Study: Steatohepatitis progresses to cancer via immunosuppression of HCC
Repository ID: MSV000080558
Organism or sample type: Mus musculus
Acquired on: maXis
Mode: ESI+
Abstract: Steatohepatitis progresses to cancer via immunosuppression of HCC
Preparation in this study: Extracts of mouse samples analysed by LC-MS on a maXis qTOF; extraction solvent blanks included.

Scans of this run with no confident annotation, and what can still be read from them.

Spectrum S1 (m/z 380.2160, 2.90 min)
    [86.0965]=30 C5H12N+
    [87.0431]=27 C4H7O2+
    [103.0384]=16 C4H7O3+
    [120.0794]=30 C8H10N+
    [143.1134]=9
    [166.0843]=11 C9H12NO2+
    [187.1414]=99 C9H19N2O2+
    [188.1460]=9
    [189.0755]=10 C8H13O5+
    [215.1366]=100 C10H19N2O3+
    [216.1423]=8
    [221.1275]=16 C12H17N2O2+
    [261.1547]=11
    [380.2147]=33 precursor
Tentatively Thr-Leu-Phe, CC(C)CC(NC(=O)C(N)C(C)O)C(=O)NC(Cc1ccccc1)C(=O)O or a related isomer (C19H29N3O5, [M+H]+).
Ranked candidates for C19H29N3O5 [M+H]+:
  Thr-Leu-Phe, CC(C)CC(NC(=O)C(N)C(C)O)C(=O)NC(Cc1ccccc1)C(=O)O, p=0.16
  Thr-Ile-Phe, CCC(C)C(NC(=O)C(N)C(C)O)C(=O)NC(Cc1ccccc1)C(=O)O, p=0.08
  not listed, p=0.76

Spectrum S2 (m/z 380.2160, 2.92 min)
    [86.0966]=48 C5H12N+
    [87.0435]=17 C4H7O2+
    [101.0699]=10 C4H9N2O+
    [103.0378]=12 C4H7O3+
    [120.0792]=34 C8H10N+
    [143.1168]=11 C7H15N2O+
    [187.1415]=100 C9H19N2O2+
    [188.1462]=11
    [189.0734]=26 C8H13O5+
    [215.1380]=74 C10H19N2O3+
    [233.1617]=12 C14H21N2O+
    [261.1584]=13 C15H21N2O2+
    [378.2275]=13
    [380.2157]=28 precursor
C19H30N3O5+; most likely C19H29N3O5 as [M+H]+. No structure assigned. A better scan would help confirm this.

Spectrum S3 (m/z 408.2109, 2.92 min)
    [86.0951]=85 C5H12N+
    [102.0542]=22 C4H8NO2+
    [120.0791]=100 C8H10N+
    [136.0723]=42
    [166.0858]=81 C9H12NO2+
    [197.1277]=43 C10H17N2O2+
    [215.1369]=86 C10H19N2O3+
    [216.1405]=19
    [243.1319]=69 C11H19N2O4+
    [261.1602]=23
    [277.1536]=41 C15H21N2O3+
    [390.2034]=20
    [406.2144]=21
    [408.2121]=62 precursor
Tentatively Glu-Ile-Phe, CCC(C)C(NC(=O)C(N)CCC(=O)O)C(=O)NC(Cc1ccccc1)C(=O)O or a related isomer (C20H29N3O6, [M+H]+).
Ranked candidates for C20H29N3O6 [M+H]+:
  Glu-Ile-Phe, CCC(C)C(NC(=O)C(N)CCC(=O)O)C(=O)NC(Cc1ccccc1)C(=O)O, p=0.13
  Glu-Leu-Phe, CC(C)CC(NC(=O)C(N)CCC(=O)O)C(=O)NC(Cc1ccccc1)C(=O)O, p=0.03
  not listed, p=0.84

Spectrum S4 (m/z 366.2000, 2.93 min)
    [86.0963]=29 C5H12N+
    [120.0791]=18 C8H10N+
    [128.1051]=4 C7H14NO+
    [166.0840]=24 C9H12NO2+
    [173.1267]=100 C8H17N2O2+
    [174.1285]=9
    [201.1213]=68 C9H17N2O3+
    [202.1223]=6
    [319.1248]=5
    [366.2016]=21 precursor
C18H28N3O5+; most likely C18H27N3O5 as [M+H]+. No structure assigned. A better scan would help confirm this.
Ranked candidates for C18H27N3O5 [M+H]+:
  Ser-Leu-Phe, CC(C)CC(NC(=O)C(N)CO)C(=O)NC(Cc1ccccc1)C(=O)O, p=0.19
  Leu-Ser-Phe, CC(C)CC(N)C(=O)NC(CO)C(=O)NC(Cc1ccccc1)C(=O)O, p=0.14
  Ser-Ile-Phe, CCC(C)C(NC(=O)C(N)CO)C(=O)NC(Cc1ccccc1)C(=O)O, p=0.09
  CC(C)CC(NC(=O)C(O)CN)C(=O)NC(Cc1ccccc1)C(=O)O, p=0.06
  Thr-Val-Phe, CC(C)C(NC(=O)C(N)C(C)O)C(=O)NC(Cc1ccccc1)C(=O)O, p=0.03
  not listed, p=0.49

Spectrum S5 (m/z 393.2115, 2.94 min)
    [84.0803]=23 C5H10N+
    [86.0958]=89 C5H12N+
    [120.0790]=100 C8H10N+
    [129.1011]=45 C6H13N2O+
    [156.0788]=18 C11H10N+
    [183.1086]=21 C4H15N4O4+
    [187.1403]=25
    [200.1357]=82 C9H18N3O2+
    [201.1163]=19
    [228.1328]=71 C10H18N3O3+
    [229.1385]=19
    [383.7076]=19
    [391.2001]=19
    [393.2147]=43
Tentative composition C19H29N4O5+.
Ranked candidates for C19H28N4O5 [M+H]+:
  Leu-Asn-Phe, CC(C)CC(N)C(=O)NC(CC(N)=O)C(=O)NC(Cc1ccccc1)C(=O)O, p=0.14
  Asn-Ile-Phe, CCC(C)C(NC(=O)C(N)CC(N)=O)C(=O)NC(Cc1ccccc1)C(=O)O, p=0.06
  Ile-Asn-Phe, CCC(C)C(N)C(=O)NC(CC(N)=O)C(=O)NC(Cc1ccccc1)C(=O)O, p=0.06
  Asn-Leu-Phe, CC(C)CC(NC(=O)C(N)CC(N)=O)C(=O)NC(Cc1ccccc1)C(=O)O, p=0.05
  not listed, p=0.69

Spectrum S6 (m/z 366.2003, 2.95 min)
    [86.0965]=27 C5H12N+
    [120.0787]=19 C8H10N+
    [129.0987]=13
    [132.1002]=7 C6H14NO2+
    [166.0862]=26 C9H12NO2+
    [171.0786]=8 C12H11O+
    [173.1270]=98 C8H17N2O2+
    [174.1305]=10
    [201.1215]=100 C9H17N2O3+
    [202.1278]=12
    [246.1229]=9
    [279.1692]=8 C15H23N2O3+ (C3H5NO2 lost)
    [364.1874]=16
    [366.2015]=31 precursor
C18H28N3O5+; most likely C18H27N3O5 as [M+H]+. No structure assigned.
Ranked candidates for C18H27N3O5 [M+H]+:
  Ser-Leu-Phe, CC(C)CC(NC(=O)C(N)CO)C(=O)NC(Cc1ccccc1)C(=O)O, p=0.08
  Ser-Ile-Phe, CCC(C)C(NC(=O)C(N)CO)C(=O)NC(Cc1ccccc1)C(=O)O, p=0.05
  not listed, p=0.87

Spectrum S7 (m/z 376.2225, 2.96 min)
    [84.0817]=19
    [86.0964]=84 C5H12N+
    [120.0808]=49 C8H10N+
    [129.1055]=21
    [144.1006]=35 C7H14NO2+
    [172.1122]=21 C12H14N+
    [185.1630]=22 C10H21N2O+
    [213.1539]=20
    [217.1347]=50
    [227.1686]=49
    [245.1292]=100 C19H17+
    [263.1392]=48
    [374.2023]=30
    [376.2214]=89 precursor
C20H30N3O4+; most likely C20H29N3O4 as [M+H]+. No structure assigned. A better scan would help confirm this.
Ranked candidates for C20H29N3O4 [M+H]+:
  Phe-Pro-Ile, CCC(C)C(NC(=O)C1CCCN1C(=O)C(N)Cc1ccccc1)C(=O)O, p=0.16
  Pro-Phe-Ile, CCC(C)C(NC(=O)C(Cc1ccccc1)NC(=O)C1CCCN1)C(=O)O, p=0.04
  not listed, p=0.80

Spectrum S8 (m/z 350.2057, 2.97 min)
    [86.0956]=37 C5H12N+
    [120.0798]=55 C8H10N+
    [132.1014]=9 C6H14NO2+
    [157.1311]=65 C8H17N2O+
    [158.1373]=4
    [166.0847]=24 C9H12NO2+
    [185.1266]=100 C9H17N2O2+
    [186.1285]=8
    [188.0660]=6 C6H10N3O4+
    [191.1157]=17 C11H15N2O+
    [203.1374]=10 C9H19N2O3+
    [219.1104]=28 C12H15N2O2+
    [279.1682]=5 C15H23N2O3+ (C3H5NO lost)
    [350.2037]=31 precursor
Tentatively Ala-Leu-Phe, CC(C)CC(NC(=O)C(C)N)C(=O)NC(Cc1ccccc1)C(=O)O or a related isomer (C18H27N3O4, [M+H]+). Class: Polypeptides.
Ranked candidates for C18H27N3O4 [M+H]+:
  Ala-Leu-Phe, CC(C)CC(NC(=O)C(C)N)C(=O)NC(Cc1ccccc1)C(=O)O, p=0.40
  Ala-Ile-Phe, CCC(C)C(NC(=O)C(C)N)C(=O)NC(Cc1ccccc1)C(=O)O, p=0.04
  Ala-Phe-Leu, CC(C)CC(NC(=O)C(Cc1ccccc1)NC(=O)C(C)N)C(=O)O, p=0.03
  not listed, p=0.53

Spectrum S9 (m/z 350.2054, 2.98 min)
    [86.0958]=35 C5H12N+
    [87.0989]=4
    [120.0798]=18 C8H10N+
    [132.1019]=4 C6H14NO2+
    [157.1318]=75 C8H17N2O+
    [158.1354]=9
    [166.0848]=29 C9H12NO2+
    [185.1268]=100 C9H17N2O2+
    [186.1278]=11
    [191.1161]=5 C11H15N2O+
    [203.1366]=4 C9H19N2O3+
    [219.1083]=9
    [279.1660]=9 C15H23N2O3+ (C3H5NO lost)
    [350.2048]=25 precursor
C18H28N3O4+; most likely C18H27N3O4 as [M+H]+. No structure assigned.

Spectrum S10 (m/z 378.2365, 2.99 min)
    [86.0956]=46 C5H12N+
    [120.0786]=10 C8H10N+
    [166.0850]=12 C9H12NO2+
    [172.1143]=9
    [185.1622]=54 C10H21N2O+
    [186.1645]=6
    [213.1572]=100 C11H21N2O2+
    [214.1603]=11
    [217.1360]=16
    [229.1519]=6 C11H21N2O3+
    [245.1264]=16 C14H17N2O2+
    [265.1557]=12 C19H21O+
    [376.2243]=13
    [378.2365]=29 precursor
Tentatively Val-Leu-Phe, CC(C)CC(NC(=O)C(N)C(C)C)C(=O)NC(Cc1ccccc1)C(=O)O or a related isomer (C20H31N3O4, [M+H]+).
Ranked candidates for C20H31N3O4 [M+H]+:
  Leu-Val-Phe, CC(C)CC(N)C(=O)NC(C(=O)NC(Cc1ccccc1)C(=O)O)C(C)C, p=0.15
  Ile-Val-Phe, CCC(C)C(N)C(=O)NC(C(=O)NC(Cc1ccccc1)C(=O)O)C(C)C, p=0.08
  Val-Ile-Phe, CCC(C)C(NC(=O)C(N)C(C)C)C(=O)NC(Cc1ccccc1)C(=O)O, p=0.05
  Val-Leu-Phe, CC(C)CC(NC(=O)C(N)C(C)C)C(=O)NC(Cc1ccccc1)C(=O)O, p=0.04
  not listed, p=0.68

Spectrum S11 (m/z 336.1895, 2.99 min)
    [86.0964]=59 C5H12N+
    [120.0760]=65 C3H10N3O2+
    [121.0820]=21
    [134.0410]=18
    [143.1160]=100 C7H15N2O+
    [144.0764]=17 C5H10N3O2+
    [147.1145]=19 C11H15+
    [166.0821]=55 C4H12N3O4+
    [167.0832]=17
    [170.0918]=16 C7H12N3O2+
    [171.1111]=56 C8H15N2O2+
    [178.1209]=16 C11H16NO+
    [207.1100]=15 C11H15N2O2+
    [322.1299]=23
Tentative composition C17H26N3O4+.
Ranked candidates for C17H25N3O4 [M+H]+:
  Gly-Leu-Phe, CC(C)CC(NC(=O)CN)C(=O)NC(Cc1ccccc1)C(=O)O, p=0.21
  Leu-Gly-Phe, CC(C)CC(N)C(=O)NCC(=O)NC(Cc1ccccc1)C(=O)O, p=0.11
  Gly-Ile-Phe, CCC(C)C(NC(=O)CN)C(=O)NC(Cc1ccccc1)C(=O)O, p=0.05
  Ile-Gly-Phe, CCC(C)C(N)C(=O)NCC(=O)NC(Cc1ccccc1)C(=O)O, p=0.04
  not listed, p=0.59

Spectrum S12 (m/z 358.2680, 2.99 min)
    [86.0951]=91 C5H12N+
    [116.0718]=8
    [120.0814]=20
    [132.1018]=7 C6H14NO2+
    [147.1160]=5 C11H15+
    [171.1135]=5
    [182.0902]=5 C8H12N3O2+
    [199.1779]=65 C11H23N2O+
    [227.1731]=100 C12H23N2O2+
    [228.1744]=14
    [245.1844]=27 C12H25N2O3+
    [260.2089]=5 C16H26N3+ (C2H10O4 lost)
    [347.1954]=5
    [358.2663]=26 precursor
C18H36N3O4+; most likely C18H35N3O4 as [M+H]+. No structure assigned.
Ranked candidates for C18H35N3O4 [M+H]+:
  Leu-leu-leu, CC(C)CC(N)C(=O)NC(CC(C)C)C(=O)NC(CC(C)C)C(=O)O, p=0.15
  Ile-Ile-Ile, CCC(C)C(N)C(=O)NC(C(=O)NC(C(=O)O)C(C)CC)C(C)CC, p=0.04
  not listed, p=0.81

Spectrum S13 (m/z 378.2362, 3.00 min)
    [86.0963]=51 C5H12N+
    [120.0789]=22 C8H10N+
    [166.0842]=9 C9H12NO2+
    [185.1627]=54 C10H21N2O+
    [213.1573]=100 C11H21N2O2+
    [217.1342]=11
    [219.1443]=5
    [229.1546]=10
    [245.1277]=12
    [247.1384]=7
    [265.1513]=15 C14H21N2O3+
    [309.2054]=4 C18H29O4+ (C2H3N3 lost)
    [376.2233]=27
    [378.2375]=37 precursor
Tentatively Val-Leu-Phe, CC(C)CC(NC(=O)C(N)C(C)C)C(=O)NC(Cc1ccccc1)C(=O)O or a related isomer (C20H31N3O4, [M+H]+).
Ranked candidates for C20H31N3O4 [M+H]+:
  Leu-Val-Phe, CC(C)CC(N)C(=O)NC(C(=O)NC(Cc1ccccc1)C(=O)O)C(C)C, p=0.15
  Ile-Val-Phe, CCC(C)C(N)C(=O)NC(C(=O)NC(Cc1ccccc1)C(=O)O)C(C)C, p=0.08
  Val-Ile-Phe, CCC(C)C(NC(=O)C(N)C(C)C)C(=O)NC(Cc1ccccc1)C(=O)O, p=0.05
  Val-Leu-Phe, CC(C)CC(NC(=O)C(N)C(C)C)C(=O)NC(Cc1ccccc1)C(=O)O, p=0.04
  not listed, p=0.68

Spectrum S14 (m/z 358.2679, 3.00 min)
    [86.0964]=100 C5H12N+
    [120.0794]=25 C8H10N+
    [130.0646]=8 C9H8N+
    [136.0731]=8 C8H10NO+
    [147.1125]=7 C6H15N2O2+
    [199.1405]=6 C10H19N2O2+
    [199.1774]=64 C11H23N2O+
    [215.1181]=6
    [227.1729]=88 C12H23N2O2+
    [228.1799]=16
    [245.1838]=26 C12H25N2O3+
    [340.2605]=8
    [356.1819]=7
    [358.2663]=38 precursor
C18H36N3O4+; most likely C18H35N3O4 as [M+H]+. No structure assigned.
Ranked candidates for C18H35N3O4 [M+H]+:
  Leu-leu-leu, CC(C)CC(N)C(=O)NC(CC(C)C)C(=O)NC(CC(C)C)C(=O)O, p=0.14
  Ile-Ile-Ile, CCC(C)C(N)C(=O)NC(C(=O)NC(C(=O)O)C(C)CC)C(C)CC, p=0.04
  Ile-Leu-Leu, CCC(C)C(N)C(=O)NC(CC(C)C)C(=O)NC(CC(C)C)C(=O)O, p=0.03
  Leu-Ile-Leu, CCC(C)C(NC(=O)C(N)CC(C)C)C(=O)NC(CC(C)C)C(=O)O, p=0.03
  not listed, p=0.76

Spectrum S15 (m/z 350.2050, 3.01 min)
    [84.0805]=14 C5H10N+
    [86.0952]=44 C5H12N+
    [116.0668]=13
    [120.0792]=41 C8H10N+
    [157.1316]=100 C8H17N2O+
    [158.1337]=21
    [166.0851]=32 C9H12NO2+
    [185.1264]=92 C9H17N2O2+
    [188.0649]=12 C6H10N3O4+
    [219.1087]=10 C12H15N2O2+
    [306.1899]=12
    [348.1309]=14
    [348.2101]=15
    [350.2081]=28 precursor
Tentatively Ala-Leu-Phe, CC(C)CC(NC(=O)C(C)N)C(=O)NC(Cc1ccccc1)C(=O)O or a related isomer (C18H27N3O4, [M+H]+).
Ranked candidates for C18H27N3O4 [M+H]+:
  Ala-Leu-Phe, CC(C)CC(NC(=O)C(C)N)C(=O)NC(Cc1ccccc1)C(=O)O, p=0.40
  Ala-Ile-Phe, CCC(C)C(NC(=O)C(C)N)C(=O)NC(Cc1ccccc1)C(=O)O, p=0.04
  Ala-Phe-Leu, CC(C)CC(NC(=O)C(Cc1ccccc1)NC(=O)C(C)N)C(=O)O, p=0.03
  not listed, p=0.53
